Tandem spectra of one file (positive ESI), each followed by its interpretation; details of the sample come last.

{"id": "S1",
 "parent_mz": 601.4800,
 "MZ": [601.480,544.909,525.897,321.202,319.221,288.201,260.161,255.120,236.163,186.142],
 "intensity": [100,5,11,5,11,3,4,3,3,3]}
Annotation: Ion formula probably C38H65O5+. A better scan would help confirm this. Retention 11.3 min.

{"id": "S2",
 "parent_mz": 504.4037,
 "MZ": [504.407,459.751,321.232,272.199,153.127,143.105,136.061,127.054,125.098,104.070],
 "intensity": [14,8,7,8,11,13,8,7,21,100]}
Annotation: Formula candidates: C31H54NO4+ 0.62. If right, neutral C31H53NO4, [M+H]+. Under C31H54NO4+: fragments: 272.199 C18H26NO+, 153.127 C10H17O+, 143.105 C8H15O2+, 136.061 C4H10NO4+, 127.054 C10H7+, 104.070 C4H10NO2+. Retention 8.0 min.

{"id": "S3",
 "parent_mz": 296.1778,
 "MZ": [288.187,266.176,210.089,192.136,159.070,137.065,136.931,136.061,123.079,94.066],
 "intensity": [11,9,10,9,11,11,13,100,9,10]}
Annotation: Fragments with one fitting formula: 94.066 C6H8N+. Retention 4.1 min.

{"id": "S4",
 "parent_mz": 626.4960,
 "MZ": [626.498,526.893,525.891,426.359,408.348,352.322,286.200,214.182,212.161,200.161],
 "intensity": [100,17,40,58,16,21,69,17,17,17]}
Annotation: Unassigned. Retention 10.5 min.

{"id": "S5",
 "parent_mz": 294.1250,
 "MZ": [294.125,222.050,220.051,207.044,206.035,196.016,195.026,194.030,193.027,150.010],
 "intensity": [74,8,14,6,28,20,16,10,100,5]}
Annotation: Likely calcium adduct ion: CaC12H27O3Cl+. Retention 6.0 min.

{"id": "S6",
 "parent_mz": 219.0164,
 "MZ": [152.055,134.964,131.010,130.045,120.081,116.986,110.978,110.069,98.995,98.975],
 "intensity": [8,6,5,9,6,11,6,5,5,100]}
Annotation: Likely inorganic or metal-containing ion. A better scan would help confirm this. Retention 1.8 min.

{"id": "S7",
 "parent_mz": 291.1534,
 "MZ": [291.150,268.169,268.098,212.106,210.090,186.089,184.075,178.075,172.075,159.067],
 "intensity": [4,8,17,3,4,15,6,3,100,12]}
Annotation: Likely calcium adduct ion: CaC12H29NO2S+. Retention 7.5 min.

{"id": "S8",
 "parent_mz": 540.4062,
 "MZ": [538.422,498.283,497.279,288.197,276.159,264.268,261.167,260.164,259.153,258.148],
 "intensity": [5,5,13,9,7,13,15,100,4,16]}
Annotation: Formula candidates: C31H58NO4S+ 0.12. Retention 10.0 min.

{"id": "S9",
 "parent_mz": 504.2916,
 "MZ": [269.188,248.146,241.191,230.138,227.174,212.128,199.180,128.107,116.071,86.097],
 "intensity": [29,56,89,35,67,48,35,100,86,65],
 "assignment": ["","C11H22NO5+","C13H25N2O2+","C11H20NO4+","C12H23N2O2+","C11H18NO3+","C11H23N2O+","C7H14NO+","C5H10NO2+","C5H12N+"]}
Annotation: Ion formula probably C23H42N3O9+. A better scan would help confirm this. Retention 3.5 min.

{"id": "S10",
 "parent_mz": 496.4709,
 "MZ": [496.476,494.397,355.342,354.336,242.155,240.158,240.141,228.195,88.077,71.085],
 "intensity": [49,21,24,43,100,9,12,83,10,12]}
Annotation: Formula candidates: C31H62NO3+ 0.79. If right, neutral C31H61NO3, [M+H]+. Under C31H62NO3+: peaks explained: 354.336 C22H44NO2+, 228.195 C13H26NO2+, 88.077 C4H10NO+, 71.085 C5H11+. Retention 10.5 min.

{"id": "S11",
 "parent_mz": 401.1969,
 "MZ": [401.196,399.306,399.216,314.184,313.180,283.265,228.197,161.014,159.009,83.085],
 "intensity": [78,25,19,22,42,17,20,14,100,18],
 "assignment": ["C18H34NaO6S+ precursor","","","","","","","","","C6H11+"]}
Annotation: C18H34NaO6S+; most likely C18H34O6S as [M+Na]+. No structure assigned. Class: Carboxylic acids and derivatives. This ion alone may not settle the call. Retention 7.6 min.

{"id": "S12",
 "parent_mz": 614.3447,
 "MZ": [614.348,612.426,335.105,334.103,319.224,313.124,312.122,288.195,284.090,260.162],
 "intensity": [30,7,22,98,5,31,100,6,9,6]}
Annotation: Formula candidates: C31H53NO9P+ 0.16. Retention 10.0 min.

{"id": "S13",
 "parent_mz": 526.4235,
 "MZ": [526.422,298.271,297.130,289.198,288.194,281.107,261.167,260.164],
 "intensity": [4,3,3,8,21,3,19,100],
 "assignment": ["C34H56NO3+ precursor","","","","C18H26NO2+","","","C16H22NO2+"]}
Annotation: Ion formula probably C34H56NO3+. Retention 12.5 min.

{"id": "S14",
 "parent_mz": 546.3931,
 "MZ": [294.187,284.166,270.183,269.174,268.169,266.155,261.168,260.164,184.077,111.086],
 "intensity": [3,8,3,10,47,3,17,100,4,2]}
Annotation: Formula candidates: C29H57NO6P+ 0.13. Retention 10.5 min.

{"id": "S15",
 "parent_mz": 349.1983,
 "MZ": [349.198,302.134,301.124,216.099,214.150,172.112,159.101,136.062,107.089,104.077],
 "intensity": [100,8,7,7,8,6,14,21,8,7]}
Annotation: Ion formula C18H30NaO5+; adduct and structure open. This ion alone may not settle the call. Retention 5.4 min.

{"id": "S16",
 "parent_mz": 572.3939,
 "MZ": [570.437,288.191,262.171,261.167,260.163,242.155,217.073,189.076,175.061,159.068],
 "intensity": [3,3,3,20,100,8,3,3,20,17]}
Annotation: Formula candidates: C34H54NO6+ 0.54. Under C34H54NO6+: peaks explained: 260.163 C16H22NO2+, 242.155 C16H20NO+, 175.061 C7H11O5+. Retention 10.3 min.

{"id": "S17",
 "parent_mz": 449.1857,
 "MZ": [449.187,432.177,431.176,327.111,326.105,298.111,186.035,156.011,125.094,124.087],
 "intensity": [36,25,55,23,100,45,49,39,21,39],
 "assignment": ["C21H29N4O5S+ precursor","","C21H27N4O4S+ (loss of H2O)","","C15H20NO5S+","C14H20NO4S+","C11H8NS+","C6H6NO2S+","","C6H10N3+"]}
Annotation: C21H29N4O5S+; most likely C21H28N4O5S as [M+H]+. No structure assigned. Class: Benzene and substituted derivatives. Retention 4.1 min.
Candidates for C21H28N4O5S [M+H]+, with the chance of each: Cc1cc(C)nc(NS(=O)(=O)c2ccc(NC(=O)CCCCCCCC(=O)O)cc2)n1 (in silico) 20%; not listed 80%

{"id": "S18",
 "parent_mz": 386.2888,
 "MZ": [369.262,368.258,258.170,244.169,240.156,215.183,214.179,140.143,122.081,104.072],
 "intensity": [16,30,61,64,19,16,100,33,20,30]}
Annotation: Formula candidates: C21H40NO5+ 0.85. Under C21H40NO5+: fragment formulas: 369.262 C21H37O5+, 258.170 C13H24NO4+, 240.156 C13H22NO3+, 214.179 C12H24NO2+. Neutral losses: NH3 to 369.262. Retention 6.3 min.

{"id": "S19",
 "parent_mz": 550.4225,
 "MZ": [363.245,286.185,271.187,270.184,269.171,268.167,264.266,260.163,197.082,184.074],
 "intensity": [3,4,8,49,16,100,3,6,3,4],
 "assignment": ["","","","C18H24NO+","","C18H22NO+","","C16H22NO2+","",""]}
Annotation: Ion formula probably C36H56NO3+. Retention 11.0 min.

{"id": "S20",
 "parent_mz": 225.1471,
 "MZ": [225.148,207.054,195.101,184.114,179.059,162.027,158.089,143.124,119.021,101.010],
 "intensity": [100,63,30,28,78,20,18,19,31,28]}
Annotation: Ion formula probably C13H21O3+. A better scan would help confirm this. Some main peaks are unassigned, so the spectrum may be mixed. Retention 5.0 min.

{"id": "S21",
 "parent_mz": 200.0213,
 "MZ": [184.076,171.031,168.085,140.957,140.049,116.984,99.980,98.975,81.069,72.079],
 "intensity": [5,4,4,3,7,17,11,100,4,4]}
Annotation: Likely inorganic or metal-containing ion. Retention 3.3 min.

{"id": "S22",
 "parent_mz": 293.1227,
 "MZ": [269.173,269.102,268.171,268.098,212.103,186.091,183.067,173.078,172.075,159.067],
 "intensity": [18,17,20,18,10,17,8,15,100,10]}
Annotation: Formula candidates: C13H17N4O4+ 0.09. Retention 7.4 min.

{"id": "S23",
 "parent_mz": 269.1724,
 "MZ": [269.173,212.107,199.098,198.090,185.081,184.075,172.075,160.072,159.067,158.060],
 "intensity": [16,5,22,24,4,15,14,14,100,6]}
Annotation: C18H22NO+; most likely C18H21NO as [M+H]+. No structure assigned. Class: Quinolines and derivatives. What was isolated is the M+1 isotope of that ion. Retention 5.2 min.

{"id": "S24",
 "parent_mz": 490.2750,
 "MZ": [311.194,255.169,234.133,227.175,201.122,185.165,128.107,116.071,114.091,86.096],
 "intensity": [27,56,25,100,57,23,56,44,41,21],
 "assignment": ["C16H27N2O4+","C13H23N2O3+","C10H20NO5+","C12H23N2O2+","C9H17N2O3+","C10H21N2O+","C7H14NO+","C5H10NO2+","C6H12NO+","C5H12N+"]}
Annotation: C22H40N3O9+; most likely C22H39N3O9 as [M+H]+. No structure assigned. Class: Carboxylic acids and derivatives. A better scan would help confirm this. Retention 3.1 min.

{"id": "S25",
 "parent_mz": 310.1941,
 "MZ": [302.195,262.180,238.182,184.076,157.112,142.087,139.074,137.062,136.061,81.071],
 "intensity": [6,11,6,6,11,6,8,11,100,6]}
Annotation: Fragments with one fitting formula: 81.071 C6H9+. Retention 4.9 min.

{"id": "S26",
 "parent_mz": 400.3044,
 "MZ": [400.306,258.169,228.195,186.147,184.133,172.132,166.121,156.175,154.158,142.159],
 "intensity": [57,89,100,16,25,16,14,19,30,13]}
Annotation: Formula candidates: C22H42NO5+ 0.72. Under C22H42NO5+: peaks explained: 258.169 C13H24NO4+, 228.195 C13H26NO2+, 186.147 C10H20NO2+, 184.133 C10H18NO2+, 172.132 C9H18NO2+, 166.121 C10H16NO+, 156.175 C10H22N+, 154.158 C10H20N+, 142.159 C9H20N+. Retention 6.8 min.

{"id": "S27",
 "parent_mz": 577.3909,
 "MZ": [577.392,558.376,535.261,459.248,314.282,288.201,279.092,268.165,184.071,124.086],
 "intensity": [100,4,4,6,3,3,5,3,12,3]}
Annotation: Not annotated. Retention 6.6 min.

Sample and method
Species: Pseudomonas aeruginosa
Mass spectrometer: impact
Study design: Pseudomonas aeruginosa PAO1 was grown statically for 72 h in nine artificial sputum media formulations and LB to compare secondary metabolite production. Each medium had growth wells and cell-free control wells. A follow-up compared SCFM1 with SCFM1 plus porcine gastric mucin.
Medium: Soothill artificial sputum medium
Strain: PAO1
Porcine gastric mucin % w/v: 0.5
Setting: static 24-well plate, 37 C
Time: 72 h
Data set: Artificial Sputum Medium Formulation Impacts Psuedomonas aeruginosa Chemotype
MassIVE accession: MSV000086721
